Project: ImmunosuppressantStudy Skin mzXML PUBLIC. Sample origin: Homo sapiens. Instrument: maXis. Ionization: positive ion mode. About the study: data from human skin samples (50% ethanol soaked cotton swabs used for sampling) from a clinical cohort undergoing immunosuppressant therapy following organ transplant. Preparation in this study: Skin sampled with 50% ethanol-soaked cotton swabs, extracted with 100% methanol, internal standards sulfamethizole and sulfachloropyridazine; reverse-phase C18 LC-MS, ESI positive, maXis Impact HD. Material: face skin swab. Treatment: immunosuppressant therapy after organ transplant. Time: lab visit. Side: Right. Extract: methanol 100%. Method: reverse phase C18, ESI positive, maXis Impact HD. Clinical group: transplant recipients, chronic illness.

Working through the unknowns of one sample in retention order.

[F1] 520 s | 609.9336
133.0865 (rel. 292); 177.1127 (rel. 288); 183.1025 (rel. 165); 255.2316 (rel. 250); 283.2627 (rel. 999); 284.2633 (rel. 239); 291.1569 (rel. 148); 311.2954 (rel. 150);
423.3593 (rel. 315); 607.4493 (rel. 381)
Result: No formula scored well. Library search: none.

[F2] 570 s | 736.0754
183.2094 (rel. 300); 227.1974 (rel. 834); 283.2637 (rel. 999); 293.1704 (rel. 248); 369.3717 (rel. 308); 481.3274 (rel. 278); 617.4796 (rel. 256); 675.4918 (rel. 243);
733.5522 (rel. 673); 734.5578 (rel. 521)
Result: No formula scored well. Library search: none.

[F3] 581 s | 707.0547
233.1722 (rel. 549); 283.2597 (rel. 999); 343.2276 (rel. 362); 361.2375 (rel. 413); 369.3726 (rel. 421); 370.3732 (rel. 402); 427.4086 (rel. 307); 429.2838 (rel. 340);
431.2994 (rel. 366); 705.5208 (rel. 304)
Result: No formula scored well. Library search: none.

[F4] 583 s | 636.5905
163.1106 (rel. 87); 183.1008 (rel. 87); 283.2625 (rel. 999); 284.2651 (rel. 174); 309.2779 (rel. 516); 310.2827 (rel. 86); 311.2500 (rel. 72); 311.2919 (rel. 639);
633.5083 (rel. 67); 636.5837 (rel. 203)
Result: Tentative composition C40H78NO4+.
Peak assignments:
- 309.2779 C20H37O2+
- 283.2625 C18H35O2+
- 183.1008 C10H15O3+

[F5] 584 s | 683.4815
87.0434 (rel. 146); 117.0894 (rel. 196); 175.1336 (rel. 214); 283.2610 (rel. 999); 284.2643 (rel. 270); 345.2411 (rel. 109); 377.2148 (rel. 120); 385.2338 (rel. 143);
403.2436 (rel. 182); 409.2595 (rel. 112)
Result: Small ions: 87.0434 C4H7O2+. No formula scored well. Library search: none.

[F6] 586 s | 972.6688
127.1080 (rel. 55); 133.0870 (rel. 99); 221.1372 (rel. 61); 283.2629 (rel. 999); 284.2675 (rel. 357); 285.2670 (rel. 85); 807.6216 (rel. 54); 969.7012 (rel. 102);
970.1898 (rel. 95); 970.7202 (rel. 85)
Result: Tentative composition C56H95NO10P+.
Peak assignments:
- 283.2629 C18H35O2+
